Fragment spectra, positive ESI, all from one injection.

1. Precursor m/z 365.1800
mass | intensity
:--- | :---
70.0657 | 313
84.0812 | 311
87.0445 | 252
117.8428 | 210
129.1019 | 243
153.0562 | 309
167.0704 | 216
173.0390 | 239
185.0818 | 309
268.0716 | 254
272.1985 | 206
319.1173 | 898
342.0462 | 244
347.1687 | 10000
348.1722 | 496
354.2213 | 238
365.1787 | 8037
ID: Ranked ion formulas (unconfirmed): C15H26N4NaO5+ 0.21. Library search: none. RT = 122 s

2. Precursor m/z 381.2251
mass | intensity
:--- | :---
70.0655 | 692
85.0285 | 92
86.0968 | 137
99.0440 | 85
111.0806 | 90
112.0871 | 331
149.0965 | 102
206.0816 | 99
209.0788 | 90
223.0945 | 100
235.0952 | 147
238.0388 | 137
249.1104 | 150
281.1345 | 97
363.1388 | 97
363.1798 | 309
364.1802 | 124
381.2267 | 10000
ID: By mass alone: 149.0965 C10H13O+, 112.0871 C5H10N3+, 111.0806 C7H11O+, 99.0440 C5H7O2+, 86.0968 C5H12N+, 85.0285 C4H5O2+, 70.0655 C4H8N+. Formula: undetermined. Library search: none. RT = 166 s

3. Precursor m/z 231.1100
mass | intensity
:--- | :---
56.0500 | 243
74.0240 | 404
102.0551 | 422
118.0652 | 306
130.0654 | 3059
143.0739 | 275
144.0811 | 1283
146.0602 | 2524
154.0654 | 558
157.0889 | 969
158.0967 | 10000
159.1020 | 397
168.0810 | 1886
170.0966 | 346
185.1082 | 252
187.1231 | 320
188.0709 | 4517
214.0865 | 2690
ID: Formula: undetermined. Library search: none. RT = 137 s

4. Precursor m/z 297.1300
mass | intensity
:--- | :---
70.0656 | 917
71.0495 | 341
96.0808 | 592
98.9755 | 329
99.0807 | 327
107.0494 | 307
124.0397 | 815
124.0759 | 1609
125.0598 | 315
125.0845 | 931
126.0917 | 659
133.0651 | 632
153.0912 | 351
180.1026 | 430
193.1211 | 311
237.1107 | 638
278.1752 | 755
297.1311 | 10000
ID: By mass alone: 125.0598 C7H9O2+, 107.0494 C7H7O+, 99.0807 C6H11O+, 96.0808 C6H10N+, 71.0495 C4H7O+, 70.0656 C4H8N+. Formula: undetermined. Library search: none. RT = 191 s

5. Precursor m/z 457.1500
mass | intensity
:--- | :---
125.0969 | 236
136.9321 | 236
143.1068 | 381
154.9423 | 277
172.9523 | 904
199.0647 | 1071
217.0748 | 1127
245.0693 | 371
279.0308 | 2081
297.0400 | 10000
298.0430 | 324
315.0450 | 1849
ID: Formula: undetermined. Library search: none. RT = 49 s

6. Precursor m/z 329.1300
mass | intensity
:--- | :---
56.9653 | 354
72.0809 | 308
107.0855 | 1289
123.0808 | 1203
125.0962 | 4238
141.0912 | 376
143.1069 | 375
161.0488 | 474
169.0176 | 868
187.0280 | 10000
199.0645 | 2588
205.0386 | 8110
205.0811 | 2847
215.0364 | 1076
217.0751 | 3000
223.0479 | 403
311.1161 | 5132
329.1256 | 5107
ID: By mass alone: 125.0962 C8H13O+, 123.0808 C8H11O+, 107.0855 C8H11+. Formula: undetermined. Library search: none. RT = 51 s

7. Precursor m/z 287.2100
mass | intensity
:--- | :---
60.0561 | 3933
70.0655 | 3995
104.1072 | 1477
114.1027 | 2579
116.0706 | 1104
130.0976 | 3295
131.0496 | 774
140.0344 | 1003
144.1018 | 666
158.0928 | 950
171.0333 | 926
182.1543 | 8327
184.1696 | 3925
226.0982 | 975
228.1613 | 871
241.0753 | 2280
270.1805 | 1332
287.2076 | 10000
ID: C13H27N4O3+; most likely C13H26N4O3 as [M+H]+. No structure assigned. RT = 73 s.
Fragment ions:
  m/z 287.2076 C13H27N4O3+ precursor
  m/z 270.1805 C13H24N3O3+ loss of NH3
  m/z 184.1696 C11H22NO+ loss of C2H5N3O2
  m/z 182.1543 C11H20NO+ loss of C2H7N3O2
  m/z 158.0928 C6H12N3O2+ loss of C7H15NO
  m/z 144.1018 C7H14NO2+ loss of C6H13N3O
  m/z 140.0344 C6H6NO3+ loss of C7H21N3
  m/z 131.0496 C9H7O+ loss of C4H20N4O2
  m/z 130.0976 C5H12N3O+ loss of C8H15NO2
  m/z 116.0706 C5H10NO2+ loss of C8H17N3O
  m/z 114.1027 C5H12N3+ loss of C8H15NO3
  m/z 104.1072 C5H14NO+ loss of C8H13N3O2
  m/z 70.0655 C4H8N+

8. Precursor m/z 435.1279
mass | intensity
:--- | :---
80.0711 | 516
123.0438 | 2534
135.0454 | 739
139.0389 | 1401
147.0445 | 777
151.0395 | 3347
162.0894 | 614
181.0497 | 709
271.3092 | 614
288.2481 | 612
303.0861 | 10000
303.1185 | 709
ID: C21H23O10+; most likely C21H22O10 as [M+H]+. No structure assigned. RT = 83 s.
Ranked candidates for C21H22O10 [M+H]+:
  OCC1OC2(Cc3c(cc(O)c4c3OC(c3ccc(O)c(O)c3)C(O)C4)O2)C(O)C1O: 10%
  Oc1ccc(C2Oc3c(c(O)cc4c3CC3(OCC(O)C(O)C3O)O4)CC2O)cc1O: 8%
  none of these: 82%
Fragment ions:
  m/z 303.0861 C16H15O6+ loss of C5H8O4
  m/z 181.0497 C9H9O4+
  m/z 151.0395 C8H7O3+
  m/z 147.0445 C9H7O2+
  m/z 139.0389 C7H7O3+
  m/z 123.0438 C7H7O2+

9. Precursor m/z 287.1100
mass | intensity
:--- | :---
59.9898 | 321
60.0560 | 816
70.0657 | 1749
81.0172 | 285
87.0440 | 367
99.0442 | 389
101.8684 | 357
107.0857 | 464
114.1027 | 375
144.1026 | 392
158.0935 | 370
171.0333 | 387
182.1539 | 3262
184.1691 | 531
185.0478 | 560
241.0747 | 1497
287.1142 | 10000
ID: By mass alone: 114.1027 C5H12N3+, 107.0857 C8H11+, 99.0442 C5H7O2+, 87.0440 C4H7O2+, 70.0657 C4H8N+. Formula: undetermined. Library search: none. RT = 72 s

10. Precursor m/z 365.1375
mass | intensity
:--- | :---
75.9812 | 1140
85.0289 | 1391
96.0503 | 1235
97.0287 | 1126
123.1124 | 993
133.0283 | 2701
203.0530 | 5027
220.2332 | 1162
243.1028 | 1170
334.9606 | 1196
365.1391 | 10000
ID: By mass alone: 97.0287 C5H5O2+, 85.0289 C4H5O2+. Formula: undetermined. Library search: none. RT = 46 s

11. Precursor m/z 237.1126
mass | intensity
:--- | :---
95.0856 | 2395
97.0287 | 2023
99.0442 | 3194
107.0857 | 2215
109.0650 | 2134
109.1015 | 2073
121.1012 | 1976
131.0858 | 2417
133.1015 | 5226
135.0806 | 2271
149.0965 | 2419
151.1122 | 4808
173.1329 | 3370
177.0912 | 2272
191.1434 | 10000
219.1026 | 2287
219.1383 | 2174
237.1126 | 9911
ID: C13H17O4+; most likely C13H16O4 as [M+H]+. No structure assigned. RT = 164 s.
Fragment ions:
  m/z 237.1126 C13H17O4+ precursor
  m/z 219.1026 C13H15O3+ loss of H2O
  m/z 177.0912 C11H13O2+ loss of C2H4O2
  m/z 151.1122 C10H15O+ loss of C3H2O3
  m/z 149.0965 C10H13O+ loss of C3H4O3
  m/z 135.0806 C9H11O+ loss of C4H6O3
  m/z 133.1015 C10H13+ loss of C3H4O4
  m/z 131.0858 C10H11+ loss of C3H6O4
  m/z 121.1012 C9H13+ loss of C4H4O4
  m/z 109.1015 C8H13+ loss of C5H4O4
  m/z 109.0650 C7H9O+ loss of C6H8O3
  m/z 107.0857 C8H11+ loss of C5H6O4
  m/z 99.0442 C5H7O2+ loss of C8H10O2
  m/z 97.0287 C5H5O2+ loss of C8H12O2
  m/z 95.0856 C7H11+ loss of C6H6O4

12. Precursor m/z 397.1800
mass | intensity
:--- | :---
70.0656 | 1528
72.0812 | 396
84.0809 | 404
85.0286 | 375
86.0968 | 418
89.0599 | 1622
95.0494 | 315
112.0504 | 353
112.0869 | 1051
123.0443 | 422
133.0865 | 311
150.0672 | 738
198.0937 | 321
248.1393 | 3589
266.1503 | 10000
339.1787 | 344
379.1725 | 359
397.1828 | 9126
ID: By mass alone: 112.0869 C5H10N3+, 89.0599 C4H9O2+, 70.0656 C4H8N+. Formula: undetermined. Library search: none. RT = 155 s

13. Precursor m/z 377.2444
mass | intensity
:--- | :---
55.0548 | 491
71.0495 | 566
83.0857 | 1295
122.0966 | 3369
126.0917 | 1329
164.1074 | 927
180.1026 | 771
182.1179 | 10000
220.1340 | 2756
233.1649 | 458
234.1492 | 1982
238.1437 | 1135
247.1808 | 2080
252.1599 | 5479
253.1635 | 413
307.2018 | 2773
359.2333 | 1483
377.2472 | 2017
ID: C21H33N2O4+; most likely C21H32N2O4 as [M+H]+. No structure assigned. RT = 165 s.
Fragment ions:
  m/z 377.2472 C21H33N2O4+ precursor
  m/z 359.2333 C21H31N2O3+ loss of H2O
  m/z 307.2018 C17H27N2O3+ loss of C4H6O
  m/z 252.1599 C14H22NO3+ loss of C7H11NO
  m/z 247.1808 C15H23N2O+ loss of C6H10O3
  m/z 238.1437 C13H20NO3+ loss of C8H13NO
  m/z 234.1492 C14H20NO2+ loss of C7H13NO2
  m/z 233.1649 C14H21N2O+ loss of C7H12O3
  m/z 220.1340 C13H18NO2+ loss of C8H15NO2
  m/z 182.1179 C10H16NO2+ loss of C11H17NO2
  m/z 180.1026 C10H14NO2+ loss of C11H19NO2
  m/z 164.1074 C10H14NO+
  m/z 126.0917 C7H12NO+
  m/z 122.0966 C8H12N+
  m/z 83.0857 C6H11+
  m/z 71.0495 C4H7O+
  m/z 55.0548 C4H7+

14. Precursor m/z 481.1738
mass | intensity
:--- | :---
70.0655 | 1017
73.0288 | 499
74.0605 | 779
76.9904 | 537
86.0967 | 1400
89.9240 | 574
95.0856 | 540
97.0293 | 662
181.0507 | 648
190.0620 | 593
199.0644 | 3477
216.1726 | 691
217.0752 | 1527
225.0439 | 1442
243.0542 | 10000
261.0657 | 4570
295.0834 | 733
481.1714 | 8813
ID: By mass alone: 95.0856 C7H11+, 86.0967 C5H12N+, 74.0605 C3H8NO+, 70.0655 C4H8N+. Formula: undetermined. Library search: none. RT = 144 s

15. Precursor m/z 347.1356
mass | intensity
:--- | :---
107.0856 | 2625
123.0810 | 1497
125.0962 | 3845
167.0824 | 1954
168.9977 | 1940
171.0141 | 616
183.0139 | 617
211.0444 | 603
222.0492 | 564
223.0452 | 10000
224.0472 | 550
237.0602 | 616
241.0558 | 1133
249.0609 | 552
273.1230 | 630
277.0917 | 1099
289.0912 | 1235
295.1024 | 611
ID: By mass alone: 125.0962 C8H13O+, 123.0810 C8H11O+, 107.0856 C8H11+. Formula: undetermined. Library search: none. RT = 53 s

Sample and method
Sample origin: Homo sapiens
MS platform: Q Exactive
Run details: method: C18 RP-UHPLC Q Exactive positive; material: feces; extract: 50% ethanol; swab type: S2
Dataset: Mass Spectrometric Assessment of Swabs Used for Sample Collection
